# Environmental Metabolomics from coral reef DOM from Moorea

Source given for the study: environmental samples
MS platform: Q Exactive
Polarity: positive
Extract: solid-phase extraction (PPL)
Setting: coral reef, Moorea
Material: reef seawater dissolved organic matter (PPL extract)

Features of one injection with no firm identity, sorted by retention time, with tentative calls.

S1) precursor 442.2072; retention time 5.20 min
114.0913	34
287.1274	39
301.1437	40 C18H21O4+
311.1283	36 C19H19O4+
315.1229	34 C18H19O5+
329.1385	40 C19H21O5+
343.1547	49 C20H23O5+ loss of CH9NO4
347.1132	35 C18H19O7+ loss of C3H13NO2
361.1277	45 C19H21O7+ loss of C2H11NO2
361.1654	68 C20H25O6+ loss of CH7NO3
371.1494	32 C21H23O6+ loss of H9NO3
379.1339	39
379.1812	32
389.1629	84
407.1310	60
407.1765	100
425.1910	34
442.2074	31 C21H32NO9+ (precursor)
Result: The ion is C21H32NO9+. Confidence 0.99.

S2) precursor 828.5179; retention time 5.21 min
87.0442	19 C4H7O2+
89.0599	100 C4H9O2+
131.0705	7 C6H11O3+
133.0861	64 C6H13O3+
175.0969	4
177.1124	14 C8H17O4+
447.3474	3
Result: [M+NH4]+ of C36H74O19, probably OCCOCCOCCOCCOCCOCCOCCOCCOCCOCCOCCOCCOCCOCCOCCOCCOCCOCCO. Likely class: Organooxygen compounds. Confidence 0.70.
Structure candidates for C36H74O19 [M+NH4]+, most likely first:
OCCOCCOCCOCCOCCOCCOCCOCCOCCOCCOCCOCCOCCOCCOCCOCCOCCOCCO: 70%
none of these: 30%

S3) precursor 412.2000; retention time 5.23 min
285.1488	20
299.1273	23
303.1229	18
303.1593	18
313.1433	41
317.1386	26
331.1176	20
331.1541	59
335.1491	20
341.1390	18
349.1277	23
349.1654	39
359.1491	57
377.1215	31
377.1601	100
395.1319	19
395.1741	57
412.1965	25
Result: Precursor loses NH3 to 395.1741. Formula: undetermined. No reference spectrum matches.

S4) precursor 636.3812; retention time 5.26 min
87.0442	13 C4H7O2+
89.0599	66 C4H9O2+
117.0548	100 C5H9O3+
131.0708	4
133.0861	45 C6H13O3+
161.0810	10 C7H13O4+
177.1125	13 C8H17O4+
283.1422	4
447.3478	3
Result: [M+NH4]+ of C27H54O15, probably COC(=O)COCCOCCOCCOCCOCCOCCOCCOCCOCCOCCOCCOCCO. Likely class: Carboxylic acids and derivatives. Confidence 0.73.
Structure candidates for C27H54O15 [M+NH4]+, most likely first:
COC(=O)COCCOCCOCCOCCOCCOCCOCCOCCOCCOCCOCCOCCO: 73%
O=C(O)CCOCCOCCOCCOCCOCCOCCOCCOCCOCCOCCOCCOCCO: 6%
none of these: 21%

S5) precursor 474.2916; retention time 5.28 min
89.0598	8 C4H9O2+
103.0754	43 C5H11O2+
117.0548	100 C5H9O3+
135.0807	6 C9H11O+
147.1019	18 C7H15O3+
161.0813	11 C7H13O4+
269.1176	6
315.1231	6
343.1175	6
361.1282	7
375.1424	6
379.1366	7
389.1214	6
393.1530	11
411.1666	6
421.1406	7
439.1544	8
474.2884	10 C20H44NO11+ (precursor)
Result: Tentatively COCCOCCOCCOCCOCCOCCOCCOCCOCC(=O)OC or a related isomer (C20H40O11, [M+NH4]+). Likely class: Carboxylic acids and derivatives. Confidence 0.51.
Structure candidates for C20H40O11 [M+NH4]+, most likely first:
COCCOCCOCCOCCOCCOCCOCCOCCOCC(=O)OC: 37%
COCCOCCOCCOCCOCCOCCOCCOCCOCCC(=O)O: 5%
none of these: 58%

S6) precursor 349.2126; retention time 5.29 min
90.0551	7 C3H8NO2+
147.0919	21 C9H11N2+
157.1010	8 C12H13+
171.1168	8 C13H15+
183.1166	8 C14H15+
203.1063	9 C13H15O2+
225.1277	8 C16H17O+
229.1227	10 C15H17O2+
243.1374	9 C16H19O2+
257.1167	7 C16H17O3+ loss of C3H12N2O
257.1537	9 C17H21O2+ loss of C2H8N2O2
281.1496	85 C14H21N2O4+ loss of C5H8
285.1488	14 C18H21O3+ loss of CH8N2O
303.1601	9 C18H23O4+ loss of CH6N2
313.1445	7
331.1183	7
331.1556	19
349.2131	100 C19H29N2O4+ (precursor)
Result: Tentative composition C19H29N2O4+. Confidence 0.58.

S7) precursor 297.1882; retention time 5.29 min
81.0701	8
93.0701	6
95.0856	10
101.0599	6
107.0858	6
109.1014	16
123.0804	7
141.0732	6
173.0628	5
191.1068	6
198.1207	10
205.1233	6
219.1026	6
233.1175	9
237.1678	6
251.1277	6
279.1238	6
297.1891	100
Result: Precursor loses C2H4O2 to 237.1678. Small ions: 123.0804 C8H11O+, 109.1014 C8H13+, 107.0858 C8H11+, 101.0599 C5H9O2+, 95.0856 C7H11+, 93.0701 C7H9+, 81.0701 C6H9+. Formula: undetermined. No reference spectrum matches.

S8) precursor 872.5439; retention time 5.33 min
87.0443	20 C4H7O2+
89.0599	100 C4H9O2+
124.9572	5
133.0860	55 C6H13O3+
177.1126	8 C8H17O4+
235.0330	5
408.0156	5
460.4577	5
569.9954	5
613.1540	5
635.7348	5
662.9906	5
795.9816	6
852.2875	5
Result: [M+NH4]+ of C38H78O20, probably OCCOCCOCCOCCOCCOCCOCCOCCOCCOCCOCCOCCOCCOCCOCCOCCOCCOCCOCCO. Likely class: Organooxygen compounds. Confidence 0.71.
Structure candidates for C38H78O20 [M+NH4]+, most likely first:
OCCOCCOCCOCCOCCOCCOCCOCCOCCOCCOCCOCCOCCOCCOCCOCCOCCOCCOCCO: 71%
none of these: 29%

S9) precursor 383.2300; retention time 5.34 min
81.0700	16 C6H9+
87.0443	13 C4H7O2+
89.0599	31 C4H9O2+
99.0806	46 C6H11O+
117.0547	100 C5H9O3+
133.1013	20 C10H13+
161.0811	14 C7H13O4+
171.1172	14 C13H15+
187.1325	15 C10H19O3+
241.1234	13
245.1178	15
259.1322	20
287.1274	15
301.1432	19
319.1541	14
347.1493	18
365.1620	20
366.1603	14
Result: Likely formula C17H34O9 ([M+H]+, ion C17H35O9+). A better scan would help confirm this. Confidence 0.72.

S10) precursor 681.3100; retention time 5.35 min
87.0443	8 C4H7O2+
89.0599	44
90.0630	6
117.0547	100 C5H9O3+
118.0580	18
133.0861	25
134.0894	6
138.0915	10 C8H12NO+
161.0811	9 C7H13O4+
162.0555	6 C9H8NO2+
177.1122	6
269.1285	11 C16H17N2O2+
283.1440	6 C17H19N2O2+
301.1548	7 C17H21N2O3+
317.1134	49 C16H17N2O5+
587.2488	6 C32H35N4O7+ loss of C3H10O3
599.2507	9 C33H35N4O7+ loss of C2H10O3
617.2616	27 C33H37N4O8+ loss of C2H8O2
Result: Tentative composition C35H45N4O10+. A better scan would help confirm this. Confidence 0.63.

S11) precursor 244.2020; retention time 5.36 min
93.0699	2 C7H9+
97.0649	2 C6H9O+
97.0761	11 C5H9N2+
99.0804	3
107.0854	2 C8H11+
121.1014	2 C9H13+
149.1324	3 C11H17+ loss of CH9N3O2
166.1592	3 C11H20N+ loss of CH6N2O2
167.1432	3 C11H19O+ loss of CH7N3O
170.0547	13
170.1539	2 C10H20NO+ loss of C2H6N2O
184.1697	4 C11H22NO+ loss of CH4N2O
188.0656	3
202.1801	4 C11H24NO2+ loss of CH2N2
209.1173	3
209.1671	7
227.1281	3
244.2028	100 C12H26N3O2+ (precursor)
Result: Likely formula C12H25N3O2 ([M+H]+, ion C12H26N3O2+). A better scan would help confirm this. Confidence 0.76.

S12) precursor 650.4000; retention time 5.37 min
87.0442	63 C4H7O2+
89.0598	100 C4H9O2+
101.0599	9 C5H9O2+
103.0389	6 C4H7O3+
111.0443	5 C6H7O2+
113.0599	7 C6H9O2+
117.0548	12 C5H9O3+
127.0754	42 C7H11O2+
129.0913	6 C7H13O2+
131.0708	7 C6H11O3+
133.0861	72 C6H13O3+
157.0863	29 C8H13O3+
175.0970	5 C8H15O4+
177.1126	16 C8H17O4+
201.1120	18 C10H17O4+
245.1381	5 C12H21O5+
283.1748	5 C12H27O7+
447.3483	5
Result: Likely formula C28H56O15 ([M+NH4]+, ion C28H60NO15+). Confidence 0.88.

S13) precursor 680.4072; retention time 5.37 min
87.0442	8 C4H7O2+
89.0598	56 C4H9O2+
117.0547	100 C5H9O3+
133.0860	34 C6H13O3+
161.0812	11 C7H13O4+
177.1124	11 C8H17O4+
Result: [M+NH4]+ of C29H58O16; best candidate, uncertain: COC(=O)COCCOCCOCCOCCOCCOCCOCCOCCOCCOCCOCCOCCOCCO. Likely class: Carboxylic acids and derivatives. Confidence 0.69.
Structure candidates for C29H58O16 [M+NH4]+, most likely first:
COC(=O)COCCOCCOCCOCCOCCOCCOCCOCCOCCOCCOCCOCCOCCO: 69%
O=C(O)CCOCCOCCOCCOCCOCCOCCOCCOCCOCCOCCOCCOCCOCCO: 3%
none of these: 28%

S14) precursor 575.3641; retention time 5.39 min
81.0701	15 C6H9+
85.0650	3
87.0442	25 C4H7O2+
89.0599	100 C4H9O2+
99.0443	5 C5H7O2+
99.0805	31 C6H11O+
133.0860	66 C6H13O3+
143.1069	16 C8H15O2+
177.1124	11 C8H17O4+
187.1333	10 C10H19O3+
447.3475	5
557.1891	5
Result: Likely formula C26H54O13 ([M+H]+, ion C26H55O13+). Likely class: Organooxygen compounds. Confidence 0.79.
Structure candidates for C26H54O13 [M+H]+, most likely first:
CCC(CO)(COCCOCCOCCOCCOCCO)COCCOCCOCCOCCOCCO (in silico): 11%
none of these: 89%

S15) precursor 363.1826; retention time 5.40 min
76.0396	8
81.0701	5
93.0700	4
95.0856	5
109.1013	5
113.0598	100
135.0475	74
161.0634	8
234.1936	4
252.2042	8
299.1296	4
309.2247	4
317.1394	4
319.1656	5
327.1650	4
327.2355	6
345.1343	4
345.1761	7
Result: Small ions: 113.0598 C6H9O2+, 95.0856 C7H11+, 81.0701 C6H9+, 76.0396 C2H6NO2+. Formula: undetermined. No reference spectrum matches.

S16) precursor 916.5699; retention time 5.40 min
87.0443	28 C4H7O2+
89.0599	100 C4H9O2+
131.0703	3
133.0861	62 C6H13O3+
175.0972	5 C8H15O4+
177.1127	14 C8H17O4+
Result: [M+NH4]+ of C40H82O21, probably OCCOCCOCCOCCOCCOCCOCCOCCOCCOCCOCCOCCOCCOCCOCCOCCOCCOCCOCCOCCO. Likely class: Organooxygen compounds. Confidence 0.77.
Structure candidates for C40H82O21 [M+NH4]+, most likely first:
OCCOCCOCCOCCOCCOCCOCCOCCOCCOCCOCCOCCOCCOCCOCCOCCOCCOCCOCCOCCO: 77%
none of these: 23%

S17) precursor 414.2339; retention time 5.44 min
87.0443	39 C4H7O2+
99.0442	99 C5H7O2+
101.0600	9 C5H9O2+
117.0548	100 C5H9O3+
131.0705	21 C6H11O3+
161.0811	9 C7H13O4+
301.1436	10
315.1590	14
319.1174	10
333.1330	15
333.1700	12
351.1442	15
361.1276	13
361.1658	16
379.1385	22
379.1761	16
397.1440	13
414.2289	19
Result: Likely formula C17H32O10 ([M+NH4]+, ion C17H36NO10+). A better scan would help confirm this. Confidence 0.83.

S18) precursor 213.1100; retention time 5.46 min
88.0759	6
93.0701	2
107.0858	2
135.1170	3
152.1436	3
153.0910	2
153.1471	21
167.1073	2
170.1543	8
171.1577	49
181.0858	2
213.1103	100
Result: Small ions: 88.0759 C4H10NO+. Formula: undetermined. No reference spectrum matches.

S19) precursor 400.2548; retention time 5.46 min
81.0701	55 C6H9+
87.0442	22 C4H7O2+
89.0599	69 C4H9O2+
99.0806	74 C6H11O+
117.0548	100 C5H9O3+
133.0862	15 C6H13O3+
143.1069	56 C8H15O2+
171.1021	30 C9H15O3+
187.1331	45 C10H19O3+
287.1295	12
301.1450	11
305.1402	13
319.1562	18
347.1516	20
365.1623	29
383.1733	14
383.2303	28
400.2511	32 C17H38NO9+ (precursor)
Result: Likely formula C17H34O9 ([M+NH4]+, ion C17H38NO9+). Confidence 0.87.

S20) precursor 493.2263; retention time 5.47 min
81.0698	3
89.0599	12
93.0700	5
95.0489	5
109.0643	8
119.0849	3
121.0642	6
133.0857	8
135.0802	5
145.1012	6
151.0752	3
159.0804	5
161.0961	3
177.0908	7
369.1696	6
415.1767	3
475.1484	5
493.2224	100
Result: Small ions: 145.1012 C11H13+, 93.0700 C7H9+, 89.0599 C4H9O2+, 81.0698 C6H9+. Formula: undetermined. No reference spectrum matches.

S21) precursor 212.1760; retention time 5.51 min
83.0858	6 C6H11+
89.0711	27 C3H9N2O+
95.0856	5 C7H11+
109.1013	5 C8H13+
119.0605	4
152.1073	6 C9H14NO+ loss of C2H8N2
152.1436	43 C10H18N+ loss of CH4N2O
170.1543	100 C10H20NO+ loss of CH2N2
171.1494	100 C9H19N2O+ loss of C2H3N
180.1030	4
212.1765	76 C11H22N3O+ (precursor)
Result: Tentative composition C11H22N3O+. A better scan would help confirm this. Confidence 0.75.

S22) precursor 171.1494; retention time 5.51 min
83.0856	13 C6H11+ loss of C3H8N2O
89.0709	79 C3H9N2O+ loss of C6H10
171.1491	100 C9H19N2O+ (precursor)
Result: Likely formula C9H18N2O ([M+H]+, ion C9H19N2O+). Confidence 0.93.
Structure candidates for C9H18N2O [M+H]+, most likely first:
2-amino-N-cyclohexylpropanamide, CC(N)C(=O)NC1CCCCC1: 8%
2-(methylamino)-N-(1-methylcyclopentyl)acetamide, CNCC(=O)NC1(C)CCCC1: 4%
1-Cyclohexyl-3-ethylurea, CCNC(=O)NC1CCCCC1: 4%
none of these: 84%

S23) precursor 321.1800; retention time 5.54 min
99.0443	6 C5H7O2+
129.0184	6 C5H5O4+
136.0758	16 C8H10NO+
138.0915	28 C8H12NO+
152.0708	23 C8H10NO2+
157.1014	5 C12H13+
164.0708	100 C9H10NO2+
171.1166	5 C13H15+
184.0971	6 C9H14NO3+
185.0811	5 C9H13O4+
196.0971	29 C10H14NO3+
215.1070	5 C14H15O2+
229.1219	5 C15H17O2+ loss of C2H8N2O2
257.1551	5
289.1547	12 C16H21N2O3+ loss of CH4O
303.1244	8
303.1600	7
321.1773	17
Result: Tentative composition C17H25N2O4+. Confidence 0.60.

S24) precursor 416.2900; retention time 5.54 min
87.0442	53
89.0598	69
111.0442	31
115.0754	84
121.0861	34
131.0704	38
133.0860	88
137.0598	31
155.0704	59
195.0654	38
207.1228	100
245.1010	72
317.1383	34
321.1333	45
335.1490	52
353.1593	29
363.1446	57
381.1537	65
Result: Small ions: 155.0704 C8H11O3+, 133.0860 C6H13O3+, 131.0704 C6H11O3+, 121.0861 C5H13O3+, 115.0754 C6H11O2+, 111.0442 C6H7O2+, 89.0598 C4H9O2+, 87.0442 C4H7O2+. Formula: undetermined. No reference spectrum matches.

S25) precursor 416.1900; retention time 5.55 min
111.0441	24 C6H7O2+
133.0858	20 C6H13O3+
137.0599	36 C8H9O2+
155.0705	66 C8H11O3+
167.0706	25 C9H11O3+
195.0652	39 C10H11O4+
213.0754	24 C10H13O5+
227.0909	26 C11H15O5+
245.1018	100 C11H17O6+
275.1277	19 C16H19O4+
303.1223	25 C17H19O5+
317.1386	21 C18H21O5+ loss of CH9NO4
321.1335	24 C17H21O6+ loss of C2H9NO3
335.1489	29 C18H23O6+ loss of CH7NO3
349.1282	22 C18H21O7+ loss of CH9NO2
353.1598	20 C18H25O7+ loss of CH5NO2
363.1439	28 C19H23O7+ loss of 2 H2O + NH3
381.1541	48 C19H25O8+ loss of H2O + NH3
Result: Likely formula C19H26O9 ([M+NH4]+, ion C19H30NO9+). Confidence 0.89.
